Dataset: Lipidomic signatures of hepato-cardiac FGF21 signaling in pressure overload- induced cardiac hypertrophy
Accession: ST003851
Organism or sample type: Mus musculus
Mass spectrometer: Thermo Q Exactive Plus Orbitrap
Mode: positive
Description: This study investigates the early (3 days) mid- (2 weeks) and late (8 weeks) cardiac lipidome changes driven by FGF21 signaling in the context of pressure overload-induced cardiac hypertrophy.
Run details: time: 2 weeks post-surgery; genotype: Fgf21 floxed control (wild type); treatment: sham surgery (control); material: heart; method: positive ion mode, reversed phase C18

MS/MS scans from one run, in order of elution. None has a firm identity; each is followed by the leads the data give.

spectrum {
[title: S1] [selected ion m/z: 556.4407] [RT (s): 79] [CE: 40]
(56.9515, 203);
(57.0706, 253) C4H9+;
(59.0499, 236) C3H7O+;
(78.9071, 223);
(88.1124, 380);
(89.0603, 1000) C4H9O2+;
(102.1283, 648);
(104.1076, 515);
(104.8600, 197);
(119.9735, 208);
(133.0862, 606) C6H13O3+;
(140.0790, 240);
(172.8525, 240);
(184.0742, 237) C9H12O4+•;
(371.2286, 404) C16H35O9+ loss of C12H27N;
(525.0902, 233)
}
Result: Tentative composition C28H62NO9+.

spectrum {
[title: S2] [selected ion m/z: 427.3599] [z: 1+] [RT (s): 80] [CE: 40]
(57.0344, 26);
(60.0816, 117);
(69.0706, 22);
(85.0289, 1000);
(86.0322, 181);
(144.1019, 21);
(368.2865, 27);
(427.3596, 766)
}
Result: Composition C25H48NO4+; not identified further. Class: Fatty Acyls. The selected precursor is its M+1 isotope peak.

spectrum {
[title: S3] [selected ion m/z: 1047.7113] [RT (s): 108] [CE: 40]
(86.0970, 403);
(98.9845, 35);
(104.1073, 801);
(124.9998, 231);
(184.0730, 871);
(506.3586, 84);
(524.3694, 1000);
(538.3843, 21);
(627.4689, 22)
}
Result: Small ions: 104.1073 C5H14NO+, 86.0970 C5H12N+. Commonly read as 104.1073 (choline), though other structures fit. The spectrum may be mixed.

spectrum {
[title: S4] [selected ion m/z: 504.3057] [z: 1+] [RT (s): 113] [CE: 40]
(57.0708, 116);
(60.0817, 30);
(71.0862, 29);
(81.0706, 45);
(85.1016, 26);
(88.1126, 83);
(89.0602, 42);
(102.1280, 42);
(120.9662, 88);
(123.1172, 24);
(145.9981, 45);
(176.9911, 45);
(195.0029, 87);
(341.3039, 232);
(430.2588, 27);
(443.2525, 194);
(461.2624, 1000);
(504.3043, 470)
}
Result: Composition C23H48NNaO7P+; not identified further.

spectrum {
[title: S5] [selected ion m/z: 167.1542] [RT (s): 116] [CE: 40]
(70.0658, 24) C4H8N+ loss of C6H11N;
(72.0813, 6);
(84.9602, 171);
(96.0812, 6);
(97.0762, 10) C5H9N2+ loss of C5H10;
(98.0602, 11);
(98.0969, 19) C6H12N+ loss of C4H7N;
(102.9706, 24);
(111.0918, 13) C6H11N2+ loss of C4H8;
(120.9805, 6);
(121.1008, 5);
(122.0963, 22) C8H12N+ loss of C2H7N;
(123.0919, 16) C7H11N2+ loss of C3H8;
(124.0993, 8);
(124.1124, 17) C8H14N+ loss of C2H5N;
(125.0710, 46);
(125.1074, 108) C7H13N2+ loss of C3H6;
(126.1278, 25) C8H16N+ loss of C2H3N;
(138.1148, 30);
(139.1227, 76) C8H15N2+ loss of C2H4;
(143.9967, 5);
(149.0228, 7);
(150.1266, 5);
(152.1306, 15);
(167.1540, 1000) C10H19N2+ precursor
}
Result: Composition C10H19N2+; not identified further.

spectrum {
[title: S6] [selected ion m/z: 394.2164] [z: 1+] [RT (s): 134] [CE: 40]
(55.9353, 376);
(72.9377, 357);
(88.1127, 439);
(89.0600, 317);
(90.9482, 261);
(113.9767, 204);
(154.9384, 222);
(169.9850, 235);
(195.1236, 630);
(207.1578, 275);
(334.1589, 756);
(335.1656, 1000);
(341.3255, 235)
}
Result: Small ions: 89.0600 C4H9O2+, 88.1127 C5H14N+. Commonly read as 89.0600 (polyethylene glycol unit), though other structures fit.

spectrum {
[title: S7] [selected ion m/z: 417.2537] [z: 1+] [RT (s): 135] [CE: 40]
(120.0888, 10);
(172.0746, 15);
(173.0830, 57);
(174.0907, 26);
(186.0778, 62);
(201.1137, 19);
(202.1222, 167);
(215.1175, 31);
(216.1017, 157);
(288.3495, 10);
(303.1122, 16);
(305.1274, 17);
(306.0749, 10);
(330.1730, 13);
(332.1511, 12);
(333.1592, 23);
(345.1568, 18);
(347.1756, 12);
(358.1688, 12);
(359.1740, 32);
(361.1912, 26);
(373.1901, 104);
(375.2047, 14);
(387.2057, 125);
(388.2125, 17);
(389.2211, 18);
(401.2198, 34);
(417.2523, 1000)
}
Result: Neutral losses: C4H8 to 361.1912.

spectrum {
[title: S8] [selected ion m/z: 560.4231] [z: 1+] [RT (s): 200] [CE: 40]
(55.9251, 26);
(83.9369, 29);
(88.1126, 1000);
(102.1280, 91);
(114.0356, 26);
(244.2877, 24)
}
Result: Small ions: 102.1280 C6H16N+, 88.1126 C5H14N+.

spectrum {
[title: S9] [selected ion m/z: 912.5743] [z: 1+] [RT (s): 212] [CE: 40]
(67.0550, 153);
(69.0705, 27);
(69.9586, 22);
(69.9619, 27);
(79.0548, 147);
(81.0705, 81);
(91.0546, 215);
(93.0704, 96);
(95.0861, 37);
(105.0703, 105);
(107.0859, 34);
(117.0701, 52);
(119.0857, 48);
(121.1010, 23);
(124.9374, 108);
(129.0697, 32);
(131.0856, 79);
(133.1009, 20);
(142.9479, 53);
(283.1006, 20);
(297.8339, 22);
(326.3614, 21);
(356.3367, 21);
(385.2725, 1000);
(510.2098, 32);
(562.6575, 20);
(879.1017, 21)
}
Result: Small ions: 131.0856 C10H11+, 117.0701 C9H9+, 105.0703 C8H9+, 93.0704 C7H9+, 91.0546 C7H7+, 81.0705 C6H9+, 79.0548 C6H7+, 67.0550 C5H7+. Commonly read as 91.0546 (benzyl or tropylium), though other structures fit.

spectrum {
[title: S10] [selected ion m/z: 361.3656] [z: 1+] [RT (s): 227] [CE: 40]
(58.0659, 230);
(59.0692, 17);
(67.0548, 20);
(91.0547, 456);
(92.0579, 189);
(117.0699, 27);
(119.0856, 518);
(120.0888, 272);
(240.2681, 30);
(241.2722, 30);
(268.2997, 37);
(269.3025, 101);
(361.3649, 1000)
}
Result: C25H46N+; most likely C25H46N as [M]+. No structure assigned. Class: Benzene and substituted derivatives. The selected precursor is its M+1 isotope peak.

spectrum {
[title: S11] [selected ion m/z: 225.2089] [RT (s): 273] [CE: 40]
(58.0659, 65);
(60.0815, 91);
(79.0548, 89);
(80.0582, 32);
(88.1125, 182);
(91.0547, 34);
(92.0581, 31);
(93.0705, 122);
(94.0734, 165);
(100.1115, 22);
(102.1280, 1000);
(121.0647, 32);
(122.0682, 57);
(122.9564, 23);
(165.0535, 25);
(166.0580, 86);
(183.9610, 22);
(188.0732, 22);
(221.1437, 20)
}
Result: Small ions: 102.1280 C6H16N+, 88.1125 C5H14N+, 60.0815 C3H10N+, 58.0659 C3H8N+. The spectrum may be mixed.

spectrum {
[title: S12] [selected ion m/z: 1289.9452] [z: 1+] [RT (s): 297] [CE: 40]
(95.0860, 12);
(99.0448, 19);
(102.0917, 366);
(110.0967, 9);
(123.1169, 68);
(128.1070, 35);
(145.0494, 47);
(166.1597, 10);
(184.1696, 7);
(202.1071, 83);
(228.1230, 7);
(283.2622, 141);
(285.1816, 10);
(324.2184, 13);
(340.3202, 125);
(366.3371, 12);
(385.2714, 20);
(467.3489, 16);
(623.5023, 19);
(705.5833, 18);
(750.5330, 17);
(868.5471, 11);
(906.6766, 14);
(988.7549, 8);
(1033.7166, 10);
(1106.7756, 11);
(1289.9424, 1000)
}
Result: Small ions: 123.1169 C9H15+, 99.0448 C5H7O2+.

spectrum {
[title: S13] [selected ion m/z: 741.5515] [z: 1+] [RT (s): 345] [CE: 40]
(56.0504, 96) C3H6N+;
(67.0549, 116) C5H7+;
(69.0705, 131) C5H9+;
(71.0737, 141);
(78.0868, 81);
(79.0545, 80) C6H7+;
(86.0969, 859) C5H12N+;
(146.9816, 121);
(172.0849, 84);
(184.0733, 209);
(558.4857, 415) C34H65NNaO3+ loss of C5H14NO4P;
(600.4929, 222);
(682.4756, 1000);
(741.5509, 534) C39H79N2NaO7P+ precursor
}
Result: Tentative composition C39H79N2NaO7P+. Class: Sphingolipids.

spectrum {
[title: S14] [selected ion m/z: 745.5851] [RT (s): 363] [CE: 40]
(60.0816, 65) C3H10N+;
(71.0735, 31);
(86.0969, 271) C5H12N+;
(98.9846, 27);
(104.1071, 35);
(124.9998, 213) C2H6O4P+;
(184.0730, 1000) C5H15NO4P+;
(185.0764, 25)
}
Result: Tentative composition C41H82N2O7P+. This spectrum alone may not be enough to confirm it.

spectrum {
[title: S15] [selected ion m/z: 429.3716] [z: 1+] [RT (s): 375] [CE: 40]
(57.0708, 265) C4H9+;
(59.0610, 206);
(132.8628, 163);
(165.0906, 1000) C10H13O2+;
(429.3720, 685) C29H49O2+ precursor
}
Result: Composition C29H49O2+; not identified further. Class: Prenol lipids. This scan alone may not settle the call.
Chance of each structure for C29H48O2 [M+H]+: Cc1c(C)c2c(c(C)c1O)CCC(C)(C=CCC(C)CCCC(C)CCCC(C)C)O2, p=0.23 | not listed, p=0.77

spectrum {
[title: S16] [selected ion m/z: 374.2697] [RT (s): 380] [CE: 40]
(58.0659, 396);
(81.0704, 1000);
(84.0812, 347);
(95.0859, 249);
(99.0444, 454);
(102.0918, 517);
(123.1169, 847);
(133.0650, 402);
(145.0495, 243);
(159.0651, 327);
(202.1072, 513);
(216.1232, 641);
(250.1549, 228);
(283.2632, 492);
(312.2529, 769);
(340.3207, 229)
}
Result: Candidate ion formulas, none certain: C23H36NO3+ (67% of fragment height). Top candidate: [M+H]+ of C23H35NO3. If C23H36NO3+: fragment formulas: 133.0650 C9H9O+, 123.1169 C9H15+, 102.0918 C5H12NO+, 99.0444 C5H7O2+, 95.0859 C7H11+, 84.0812 C5H10N+, 81.0704 C6H9+, 58.0659 C3H8N+.

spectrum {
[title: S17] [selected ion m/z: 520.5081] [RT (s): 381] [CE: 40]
(55.0551, 243) C4H7+;
(57.0341, 64) C3H5O+;
(57.0707, 141) C4H9+;
(67.0551, 257) C5H7+;
(69.0706, 194) C5H9+;
(79.0549, 213) C6H7+;
(81.0704, 231) C6H9+;
(82.0657, 77) C5H8N+;
(83.0860, 91) C6H11+;
(93.0703, 183) C7H9+;
(95.0216, 47);
(95.0860, 162) C7H11+;
(107.0858, 79) C8H11+;
(121.1012, 117) C9H13+;
(135.1169, 59) C10H15+;
(236.0667, 46);
(264.2690, 196) C18H34N+;
(280.2629, 472) C18H34NO+;
(346.9811, 49);
(351.6789, 55);
(502.4956, 697);
(520.5071, 1000) C34H66NO2+ precursor
}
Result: Composition C34H66NO2+; not identified further.

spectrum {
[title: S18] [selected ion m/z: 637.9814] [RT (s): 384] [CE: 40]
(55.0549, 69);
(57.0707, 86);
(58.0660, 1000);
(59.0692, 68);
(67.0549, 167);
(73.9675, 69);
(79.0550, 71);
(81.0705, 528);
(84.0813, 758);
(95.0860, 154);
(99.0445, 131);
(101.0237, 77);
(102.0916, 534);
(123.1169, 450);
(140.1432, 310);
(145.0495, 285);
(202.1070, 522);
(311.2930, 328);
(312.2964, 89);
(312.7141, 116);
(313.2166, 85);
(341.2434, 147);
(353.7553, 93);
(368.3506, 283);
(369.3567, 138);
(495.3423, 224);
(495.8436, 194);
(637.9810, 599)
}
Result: Small ions: 140.1432 C9H18N+, 123.1169 C9H15+, 101.0237 C4H5O3+, 95.0860 C7H11+, 84.0813 C5H10N+, 81.0705 C6H9+, 79.0550 C6H7+, 67.0549 C5H7+, 58.0660 C3H8N+, 57.0707 C4H9+, 55.0549 C4H7+. Commonly read as 84.0813 (lysine or pipecolate immonium), though other structures fit.

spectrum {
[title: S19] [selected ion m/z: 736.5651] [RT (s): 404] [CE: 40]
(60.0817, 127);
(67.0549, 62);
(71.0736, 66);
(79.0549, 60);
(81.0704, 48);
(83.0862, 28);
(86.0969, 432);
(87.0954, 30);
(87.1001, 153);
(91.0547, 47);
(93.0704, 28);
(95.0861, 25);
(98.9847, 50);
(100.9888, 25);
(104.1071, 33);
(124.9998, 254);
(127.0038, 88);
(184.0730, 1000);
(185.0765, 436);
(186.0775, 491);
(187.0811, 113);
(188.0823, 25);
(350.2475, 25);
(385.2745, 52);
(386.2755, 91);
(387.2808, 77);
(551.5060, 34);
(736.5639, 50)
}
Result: Small ions: 127.0038 C5H3O4+, 86.0969 C5H12N+, 79.0549 C6H7+, 67.0549 C5H7+, 60.0817 C3H10N+.
